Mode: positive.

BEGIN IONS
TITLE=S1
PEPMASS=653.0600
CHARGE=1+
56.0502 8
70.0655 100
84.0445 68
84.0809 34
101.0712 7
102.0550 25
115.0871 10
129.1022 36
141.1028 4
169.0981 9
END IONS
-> By mass alone: 129.1022 C6H13N2O+, 115.0871 C5H11N2O+, 102.0550 C4H8NO2+, 101.0712 C4H9N2O+, 84.0809 C5H10N+, 84.0445 C4H6NO+, 70.0655 C4H8N+. Possible markers: 84.0809 (lysine or pipecolate immonium), 84.0445 (glutamate or glutamine fragment), 70.0655 (proline immonium). RT 3.0 min.

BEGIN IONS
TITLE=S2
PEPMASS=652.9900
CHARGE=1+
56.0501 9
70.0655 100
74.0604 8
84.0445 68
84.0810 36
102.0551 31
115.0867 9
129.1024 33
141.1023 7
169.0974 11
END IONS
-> By mass alone: 169.0974 C8H13N2O2+, 141.1023 C7H13N2O+, 129.1024 C6H13N2O+, 115.0867 C5H11N2O+, 102.0551 C4H8NO2+, 84.0810 C5H10N+, 84.0445 C4H6NO+, 74.0604 C3H8NO+, 70.0655 C4H8N+, 56.0501 C3H6N+. Possible markers: 84.0810 (lysine or pipecolate immonium), 84.0445 (glutamate or glutamine fragment), 70.0655 (proline immonium). RT 3.0 min.

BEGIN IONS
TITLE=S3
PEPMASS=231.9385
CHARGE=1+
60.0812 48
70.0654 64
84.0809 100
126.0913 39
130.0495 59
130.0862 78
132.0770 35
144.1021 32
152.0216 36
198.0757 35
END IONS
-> Unassigned. RT 0.3 min.

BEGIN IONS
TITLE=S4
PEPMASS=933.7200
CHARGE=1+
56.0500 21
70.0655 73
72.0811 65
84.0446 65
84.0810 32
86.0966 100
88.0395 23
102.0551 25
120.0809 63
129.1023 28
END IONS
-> By mass alone: 129.1023 C6H13N2O+, 120.0809 C8H10N+, 102.0551 C4H8NO2+, 88.0395 C3H6NO2+, 86.0966 C5H12N+, 84.0810 C5H10N+, 84.0446 C4H6NO+, 72.0811 C4H10N+, 70.0655 C4H8N+, 56.0500 C3H6N+. Possible markers: 120.0809 (phenylalanine immonium), 86.0966 (leucine or isoleucine immonium), 84.0810 (lysine or pipecolate immonium). RT 4.8 min.

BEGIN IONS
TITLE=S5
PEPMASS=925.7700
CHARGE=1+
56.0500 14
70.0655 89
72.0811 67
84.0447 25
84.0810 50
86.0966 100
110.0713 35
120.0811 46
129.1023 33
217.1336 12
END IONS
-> By mass alone: 129.1023 C6H13N2O+, 120.0811 C8H10N+, 110.0713 C5H8N3+, 86.0966 C5H12N+, 84.0810 C5H10N+, 84.0447 C4H6NO+, 72.0811 C4H10N+, 70.0655 C4H8N+, 56.0500 C3H6N+. Possible markers: 120.0811 (phenylalanine immonium), 110.0713 (histidine immonium), 86.0966 (leucine or isoleucine immonium). RT 4.6 min.

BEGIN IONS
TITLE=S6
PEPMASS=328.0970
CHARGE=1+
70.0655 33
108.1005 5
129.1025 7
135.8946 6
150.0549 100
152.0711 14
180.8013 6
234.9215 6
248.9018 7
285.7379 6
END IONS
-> By mass alone: 152.0711 C8H10NO2+, 70.0655 C4H8N+. Possible markers: 70.0655 (proline immonium). Formula candidates: C21H14NO3+ 0.66. RT 0.5 min.

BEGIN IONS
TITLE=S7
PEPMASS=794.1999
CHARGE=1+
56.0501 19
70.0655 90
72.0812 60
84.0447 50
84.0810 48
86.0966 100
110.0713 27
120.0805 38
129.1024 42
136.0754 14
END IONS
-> By mass alone: 129.1024 C6H13N2O+, 120.0805 C8H10N+, 110.0713 C5H8N3+, 86.0966 C5H12N+, 84.0810 C5H10N+, 84.0447 C4H6NO+, 72.0812 C4H10N+, 70.0655 C4H8N+, 56.0501 C3H6N+. Possible markers: 120.0805 (phenylalanine immonium), 110.0713 (histidine immonium), 86.0966 (leucine or isoleucine immonium). RT 4.4 min.

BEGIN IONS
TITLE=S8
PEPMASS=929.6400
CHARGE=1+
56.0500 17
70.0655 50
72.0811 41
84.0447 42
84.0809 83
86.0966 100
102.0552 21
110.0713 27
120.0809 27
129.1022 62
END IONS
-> By mass alone: 129.1022 C6H13N2O+, 120.0809 C8H10N+, 110.0713 C5H8N3+, 102.0552 C4H8NO2+, 86.0966 C5H12N+, 84.0809 C5H10N+, 84.0447 C4H6NO+, 72.0811 C4H10N+, 70.0655 C4H8N+, 56.0500 C3H6N+. Possible markers: 120.0809 (phenylalanine immonium), 110.0713 (histidine immonium), 86.0966 (leucine or isoleucine immonium). RT 4.5 min.

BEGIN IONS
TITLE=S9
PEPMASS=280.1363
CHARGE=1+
117.0702 40 C9H9+ (C6H13NO2S lost)
133.1011 46 C10H13+ (C5H9NO2S lost)
149.0431 5
159.1171 100 C12H15+ (C3H7NO2S lost)
160.1203 8
165.2064 5
176.1443 5 C12H18N+ (C3H4O2S lost)
192.9106 6
257.8771 7
280.1383 17 C15H22NO2S+ precursor
END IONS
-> Ion formula probably C15H22NO2S+. Estimated probability 0.67. RT 4.2 min.

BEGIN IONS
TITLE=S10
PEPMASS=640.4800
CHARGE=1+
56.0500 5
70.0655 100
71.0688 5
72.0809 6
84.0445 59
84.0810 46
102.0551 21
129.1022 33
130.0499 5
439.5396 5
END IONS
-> By mass alone: 130.0499 C5H8NO3+, 129.1022 C6H13N2O+, 102.0551 C4H8NO2+, 84.0810 C5H10N+, 84.0445 C4H6NO+, 72.0809 C4H10N+, 70.0655 C4H8N+, 56.0500 C3H6N+. Possible markers: 84.0810 (lysine or pipecolate immonium), 84.0445 (glutamate or glutamine fragment), 70.0655 (proline immonium). Formula candidates: C37H62N5O4+ 0.17. RT 3.0 min.

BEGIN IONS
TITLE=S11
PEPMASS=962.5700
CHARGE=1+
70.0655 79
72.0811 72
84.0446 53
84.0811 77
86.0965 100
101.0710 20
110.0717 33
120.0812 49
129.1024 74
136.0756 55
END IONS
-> By mass alone: 136.0756 C8H10NO+, 129.1024 C6H13N2O+, 120.0812 C8H10N+, 110.0717 C5H8N3+, 101.0710 C4H9N2O+, 86.0965 C5H12N+, 84.0811 C5H10N+, 84.0446 C4H6NO+, 72.0811 C4H10N+, 70.0655 C4H8N+. Possible markers: 136.0756 (tyrosine immonium), 120.0812 (phenylalanine immonium), 110.0717 (histidine immonium). RT 4.5 min.

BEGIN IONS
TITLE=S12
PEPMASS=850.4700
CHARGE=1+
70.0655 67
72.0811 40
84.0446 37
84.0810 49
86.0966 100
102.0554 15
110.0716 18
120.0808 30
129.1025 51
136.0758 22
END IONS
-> By mass alone: 136.0758 C8H10NO+, 129.1025 C6H13N2O+, 120.0808 C8H10N+, 110.0716 C5H8N3+, 102.0554 C4H8NO2+, 86.0966 C5H12N+, 84.0810 C5H10N+, 84.0446 C4H6NO+, 72.0811 C4H10N+, 70.0655 C4H8N+. Possible markers: 136.0758 (tyrosine immonium), 120.0808 (phenylalanine immonium), 110.0716 (histidine immonium). RT 4.5 min.

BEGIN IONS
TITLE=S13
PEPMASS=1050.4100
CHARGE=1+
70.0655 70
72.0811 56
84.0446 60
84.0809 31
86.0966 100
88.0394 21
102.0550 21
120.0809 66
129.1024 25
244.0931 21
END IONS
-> By mass alone: 129.1024 C6H13N2O+, 120.0809 C8H10N+, 102.0550 C4H8NO2+, 88.0394 C3H6NO2+, 86.0966 C5H12N+, 84.0809 C5H10N+, 84.0446 C4H6NO+, 72.0811 C4H10N+, 70.0655 C4H8N+. Possible markers: 120.0809 (phenylalanine immonium), 86.0966 (leucine or isoleucine immonium), 84.0809 (lysine or pipecolate immonium). RT 4.8 min.

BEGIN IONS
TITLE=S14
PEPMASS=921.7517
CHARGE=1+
67.0548 12 C5H7+
69.0705 14 C5H9+
81.0703 13 C6H9+
83.0860 21 C6H11+
95.0859 27 C7H11+
97.1017 7 C7H13+
109.1014 9 C8H13+
275.9730 8
319.2246 100 C18H32NaO3+
639.4955 26 C39H68NaO5+
END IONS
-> Ion formula probably C57H102NaO7+. RT 9.6 min.

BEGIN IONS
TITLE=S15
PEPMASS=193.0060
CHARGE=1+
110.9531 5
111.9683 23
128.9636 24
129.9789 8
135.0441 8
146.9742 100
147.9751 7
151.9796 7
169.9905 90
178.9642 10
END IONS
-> Reads as inorganic or metal-containing ion. Estimated probability 0.80. RT 11.9 min.

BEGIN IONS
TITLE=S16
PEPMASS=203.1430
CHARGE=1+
91.0543 21 C7H7+ (C7H12O lost)
105.0699 25 C8H9+ (C6H10O lost)
111.9685 30
112.9668 49
119.0855 42 C9H11+ (C5H8O lost)
130.9774 20
133.1013 34 C10H13+ (C4H6O lost)
147.1167 34 C11H15+ (C3H4O lost)
185.1326 45 C14H17+ (H2O lost)
203.1441 100 C14H19O+ precursor
END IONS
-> The ion is C14H19O+. Estimated probability 1.00. RT 7.8 min.

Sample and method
Species: Mus musculus
Acquired on: Q Exactive
Preparation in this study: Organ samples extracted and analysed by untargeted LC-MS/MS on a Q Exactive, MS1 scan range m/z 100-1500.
Material: brain
Sex: female
Study: ABX 3D Mouse Plates 22-28
